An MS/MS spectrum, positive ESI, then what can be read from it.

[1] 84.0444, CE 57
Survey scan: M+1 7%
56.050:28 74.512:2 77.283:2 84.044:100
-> Ion C4H6NO+, likely [M+H]+ of C4H5NO; structure open. This scan alone may not settle the call. Eluted at 11.6 min.
Peaks: 56.050 C3H6N+ (CO lost); 84.044 precursor

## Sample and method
Organism or sample type: Homo sapiens; Rickettsia parkeri
Mass spectrometer: Thermo Q Exactive HF hybrid Orbitrap
Material: A549 cells
Treatment: Rickettsia parkeri infection
Strain: A549
Time: 4 days
This injection: genotype: Rickettsia parkeri & human
Dataset: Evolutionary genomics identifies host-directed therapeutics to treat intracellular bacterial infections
